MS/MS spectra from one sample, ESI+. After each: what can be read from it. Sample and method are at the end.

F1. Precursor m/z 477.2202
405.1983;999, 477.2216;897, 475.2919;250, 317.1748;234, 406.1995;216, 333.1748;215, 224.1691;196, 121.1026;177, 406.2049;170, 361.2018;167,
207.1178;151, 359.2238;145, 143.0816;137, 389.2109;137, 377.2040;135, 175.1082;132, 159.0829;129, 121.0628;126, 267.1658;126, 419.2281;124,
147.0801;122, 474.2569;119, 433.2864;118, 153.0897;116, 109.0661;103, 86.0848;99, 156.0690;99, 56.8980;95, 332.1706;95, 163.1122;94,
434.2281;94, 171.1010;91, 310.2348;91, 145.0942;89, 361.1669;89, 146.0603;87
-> Low-mass fragments fit 163.1122 C11H15O+. Retention time: 4.9 min.

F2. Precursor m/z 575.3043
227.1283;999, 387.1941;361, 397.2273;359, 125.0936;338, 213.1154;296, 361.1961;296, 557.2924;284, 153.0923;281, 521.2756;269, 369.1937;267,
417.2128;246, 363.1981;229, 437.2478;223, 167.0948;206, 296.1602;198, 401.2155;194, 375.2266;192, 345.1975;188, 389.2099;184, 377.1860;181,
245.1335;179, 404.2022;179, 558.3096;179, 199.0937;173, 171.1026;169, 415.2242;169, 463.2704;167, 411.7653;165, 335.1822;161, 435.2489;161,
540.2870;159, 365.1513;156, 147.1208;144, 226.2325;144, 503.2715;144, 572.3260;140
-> Tentative composition C28H47O12+. This scan alone may not settle the call. Retention time: 4.8 min.

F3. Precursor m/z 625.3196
625.3202;999 precursor, 437.2139;518 C21H34NaO8+, 211.0941;220 C9H16NaO4+, 438.2173;109, 227.1270;108 C12H19O4+, 125.0965;89 C8H13O+, 171.1025;63 C9H15O3+, 415.2347;51 C21H35O8+, 107.0832;45, 455.2234;39 C21H36NaO9+,
439.2257;33, 623.3169;26, 212.0994;26, 249.1099;22 C12H18NaO4+, 97.1005;21 C7H13+, 416.2396;17, 391.2234;17, 367.2010;16, 225.1130;16, 153.0927;15,
267.1676;14, 218.1218;14, 423.2193;13, 189.1100;13, 333.2040;13, 579.3455;13, 147.1234;13, 379.1295;13, 417.1754;13, 172.1091;13,
623.4848;13, 131.0896;11, 303.1255;11, 245.1355;11, 251.1303;11, 300.1640;11
-> Tentative composition C30H50NaO12+. Retention time: 5.1 min.

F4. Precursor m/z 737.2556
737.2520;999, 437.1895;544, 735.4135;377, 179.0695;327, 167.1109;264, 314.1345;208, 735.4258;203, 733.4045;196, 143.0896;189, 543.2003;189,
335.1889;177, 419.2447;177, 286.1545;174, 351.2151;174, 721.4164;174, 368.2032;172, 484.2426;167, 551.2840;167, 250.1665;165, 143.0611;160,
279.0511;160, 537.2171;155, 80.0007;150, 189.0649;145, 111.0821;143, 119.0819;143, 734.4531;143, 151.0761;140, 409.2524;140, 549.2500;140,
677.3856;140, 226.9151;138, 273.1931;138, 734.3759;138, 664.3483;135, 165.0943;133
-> Tentative composition C40H42NaO12+. This scan alone may not settle the call. Retention time: 5.1 min.

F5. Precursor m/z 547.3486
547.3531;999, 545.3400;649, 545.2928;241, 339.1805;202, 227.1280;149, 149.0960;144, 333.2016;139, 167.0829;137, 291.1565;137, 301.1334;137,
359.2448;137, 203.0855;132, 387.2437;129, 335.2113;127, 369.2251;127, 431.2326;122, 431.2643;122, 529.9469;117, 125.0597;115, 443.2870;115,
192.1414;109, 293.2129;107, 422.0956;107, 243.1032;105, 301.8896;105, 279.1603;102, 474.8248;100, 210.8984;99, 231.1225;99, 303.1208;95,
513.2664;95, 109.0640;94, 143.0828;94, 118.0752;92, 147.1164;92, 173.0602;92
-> Low-mass fragments fit 147.1164 C11H15+. Retention time: 5.0 min.

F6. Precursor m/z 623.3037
623.3017;999 precursor, 209.0787;268 C9H14NaO4+, 435.2001;232, 437.2129;172 C21H34NaO8+, 621.3353;114, 438.2169;93, 123.0784;85 C6H12NaO+, 211.0977;84 C11H15O4+, 105.0704;78 C8H9+, 227.1295;72,
436.2017;72, 107.0887;68, 620.3760;65, 323.1773;63, 109.1035;60, 171.1001;60 C7H16NaO3+, 181.0826;59 C8H14NaO3+, 439.2336;55 C23H35O8+, 191.1817;52, 335.2157;50,
481.3026;50 C23H45O10+, 409.2256;49, 163.1097;46 C9H16NaO+, 379.2006;46, 621.3871;45, 123.0420;44 C5H8NaO2+, 267.1593;44 C15H23O4+, 125.0960;44 C8H13O+, 365.1396;44 C13H26NaO10+, 180.1150;43 C11H16O2+•,
146.0978;42, 333.2070;42 C20H29O4+, 337.2404;42, 363.2090;42, 455.2250;42, 309.1500;42 C20H21O3+
-> Tentative composition C30H48NaO12+. Confidence 0.57. Retention time: 5.0 min.

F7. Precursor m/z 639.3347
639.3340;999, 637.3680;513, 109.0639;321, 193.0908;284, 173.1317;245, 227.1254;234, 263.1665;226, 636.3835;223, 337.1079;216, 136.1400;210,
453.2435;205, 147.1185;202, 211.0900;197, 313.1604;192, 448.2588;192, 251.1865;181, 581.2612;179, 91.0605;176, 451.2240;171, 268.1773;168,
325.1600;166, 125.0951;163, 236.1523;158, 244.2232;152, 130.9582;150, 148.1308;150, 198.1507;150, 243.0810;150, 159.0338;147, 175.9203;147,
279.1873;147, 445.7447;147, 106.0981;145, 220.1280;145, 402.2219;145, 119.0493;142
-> Tentative composition C31H52NaO12+. Another ion of the same compound would help confirm this. Retention time: 5.3 min.

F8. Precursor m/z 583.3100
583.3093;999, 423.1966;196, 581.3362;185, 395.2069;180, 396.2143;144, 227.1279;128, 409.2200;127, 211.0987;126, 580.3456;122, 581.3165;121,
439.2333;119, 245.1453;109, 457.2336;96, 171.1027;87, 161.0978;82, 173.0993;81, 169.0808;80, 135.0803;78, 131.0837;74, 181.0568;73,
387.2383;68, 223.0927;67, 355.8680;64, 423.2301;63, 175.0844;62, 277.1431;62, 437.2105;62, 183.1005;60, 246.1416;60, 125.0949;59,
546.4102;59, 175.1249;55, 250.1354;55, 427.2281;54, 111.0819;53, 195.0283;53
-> Tentative composition C28H48NaO11+. Another ion of the same compound would help confirm this. Retention time: 4.9 min.

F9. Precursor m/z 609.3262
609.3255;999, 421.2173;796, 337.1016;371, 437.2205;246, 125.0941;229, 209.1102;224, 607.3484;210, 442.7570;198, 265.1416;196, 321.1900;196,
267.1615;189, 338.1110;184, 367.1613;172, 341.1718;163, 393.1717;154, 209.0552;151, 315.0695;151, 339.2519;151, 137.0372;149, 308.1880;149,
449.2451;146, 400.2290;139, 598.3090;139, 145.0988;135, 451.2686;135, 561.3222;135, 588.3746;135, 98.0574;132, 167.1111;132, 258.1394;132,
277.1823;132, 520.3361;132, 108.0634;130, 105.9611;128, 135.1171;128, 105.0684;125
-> Neutral losses: CH4S to 561.3222. Low-mass fragments fit 135.1171 C10H15+. Retention time: 5.4 min.

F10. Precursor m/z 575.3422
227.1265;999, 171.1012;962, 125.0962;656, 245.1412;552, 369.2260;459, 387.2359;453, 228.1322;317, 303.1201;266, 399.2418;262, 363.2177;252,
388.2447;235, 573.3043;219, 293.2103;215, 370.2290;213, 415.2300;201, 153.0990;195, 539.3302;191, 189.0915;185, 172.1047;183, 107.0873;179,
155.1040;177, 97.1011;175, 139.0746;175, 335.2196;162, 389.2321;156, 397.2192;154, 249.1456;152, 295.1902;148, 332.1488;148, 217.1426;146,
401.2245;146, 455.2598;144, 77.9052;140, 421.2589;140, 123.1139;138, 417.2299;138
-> Tentative composition C29H51O11+. This scan alone may not settle the call. Retention time: 5.0 min.

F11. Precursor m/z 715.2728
177.0546;999 C10H9O3+, 145.0286;616 C9H5O2+, 137.0602;288 C8H9O2+, 117.0326;133 C8H5O+, 149.0612;102, 178.0574;96, 146.0281;64, 163.0748;60 C10H11O2+, 203.1070;58 C13H15O2+, 175.0756;49 C11H11O2+,
189.0913;48 C12H13O2+, 263.1039;41, 145.0631;37, 138.0662;35, 171.0811;30, 150.0630;30, 157.0692;30, 311.0889;28, 122.0370;26, 713.4183;25,
131.0889;23, 205.0546;23, 295.1318;23, 143.0861;22, 161.0578;22, 227.1260;22, 109.0669;21, 121.0691;21, 134.0354;21, 225.1273;21,
282.1723;21, 147.0393;19, 201.0881;19, 204.1038;19, 160.0506;19, 201.0486;19
-> Tentative composition C40H43O12+. Class: Dibenzylbutane lignans. Confidence 0.88. Retention time: 5.1 min.

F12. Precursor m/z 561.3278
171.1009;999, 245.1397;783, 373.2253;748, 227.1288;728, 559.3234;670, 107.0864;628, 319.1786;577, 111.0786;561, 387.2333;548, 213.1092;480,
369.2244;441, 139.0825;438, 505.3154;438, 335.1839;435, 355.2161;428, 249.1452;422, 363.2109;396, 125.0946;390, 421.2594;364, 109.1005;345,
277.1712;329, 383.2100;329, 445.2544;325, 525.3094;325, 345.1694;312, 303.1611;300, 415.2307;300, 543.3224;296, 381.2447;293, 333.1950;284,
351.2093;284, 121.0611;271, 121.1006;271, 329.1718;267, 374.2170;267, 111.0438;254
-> Low-mass fragments fit 121.1006 C9H13+, 109.1005 C8H13+, 107.0864 C8H11+. Retention time: 4.9 min.

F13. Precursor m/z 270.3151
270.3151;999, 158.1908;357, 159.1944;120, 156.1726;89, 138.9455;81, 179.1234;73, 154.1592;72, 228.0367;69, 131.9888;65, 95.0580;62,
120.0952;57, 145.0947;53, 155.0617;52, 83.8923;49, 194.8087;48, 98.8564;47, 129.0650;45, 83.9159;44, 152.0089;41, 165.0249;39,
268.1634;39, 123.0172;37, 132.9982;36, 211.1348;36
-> Composition C18H40N+; not identified further. Retention time: 5.2 min.

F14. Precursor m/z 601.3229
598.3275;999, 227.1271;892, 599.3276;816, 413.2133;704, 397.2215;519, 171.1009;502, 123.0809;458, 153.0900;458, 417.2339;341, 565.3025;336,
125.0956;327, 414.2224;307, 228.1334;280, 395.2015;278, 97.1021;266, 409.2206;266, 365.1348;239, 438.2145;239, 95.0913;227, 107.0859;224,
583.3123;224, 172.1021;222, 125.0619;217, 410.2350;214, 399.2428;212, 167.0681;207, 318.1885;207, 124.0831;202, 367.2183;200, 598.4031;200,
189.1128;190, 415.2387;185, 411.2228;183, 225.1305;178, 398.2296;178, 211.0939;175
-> Neutral losses: H2O to 583.3123, 2 H2O to 565.3025. Low-mass fragments fit 123.0809 C8H11O+, 107.0859 C8H11+, 97.1021 C7H13+. Retention time: 5.0 min.

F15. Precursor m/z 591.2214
137.0589;999 C8H9O2+, 175.0762;890 C11H11O2+, 205.0495;730 C11H9O4+, 247.0561;730 C11H12NaO5+, 189.0960;725, 227.1322;625, 151.0715;619, 551.3675;615, 203.1075;600 C13H15O2+, 107.0863;565 C8H11+,
159.0808;549 C11H11O+, 589.4132;520, 589.2947;510, 122.0355;500 C7H6O2+•, 589.3593;489, 163.0722;475 C8H12NaO2+, 349.2014;470 C20H29O5+, 143.0822;454, 161.0575;430 C8H10NaO2+, 165.1631;425 C12H21+,
295.1543;425 C16H23O5+, 435.2605;419, 131.0563;405, 267.1626;395, 138.0643;375, 404.1990;370, 171.0757;350, 190.0269;350 C10H6O4+•, 201.0552;350 C12H9O3+, 307.1534;350,
519.2933;350, 261.1469;340, 313.2227;340, 364.2672;335, 113.0349;330, 269.1881;310
-> Tentative composition C31H36NaO10+. This scan alone may not settle the call. Confidence 0.78. Retention time: 5.1 min.

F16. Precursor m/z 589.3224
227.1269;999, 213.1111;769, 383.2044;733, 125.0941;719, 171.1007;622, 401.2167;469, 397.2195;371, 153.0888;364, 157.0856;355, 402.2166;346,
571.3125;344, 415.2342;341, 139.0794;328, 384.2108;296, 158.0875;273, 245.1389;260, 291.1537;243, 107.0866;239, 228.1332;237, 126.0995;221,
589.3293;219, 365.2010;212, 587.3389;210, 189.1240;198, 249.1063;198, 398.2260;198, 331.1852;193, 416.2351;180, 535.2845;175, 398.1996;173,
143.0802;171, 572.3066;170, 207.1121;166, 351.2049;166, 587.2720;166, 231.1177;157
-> Composition C29H49O12+; not identified further. This scan alone may not settle the call. Retention time: 5.0 min.

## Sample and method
Organism listed for the study: Homo sapiens
Acquired on: maXis
Study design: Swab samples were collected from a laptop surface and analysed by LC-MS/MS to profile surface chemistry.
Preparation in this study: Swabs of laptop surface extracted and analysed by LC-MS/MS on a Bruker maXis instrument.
Setting: laptop surface
Material: laptop surface swab
Title: laptop v3
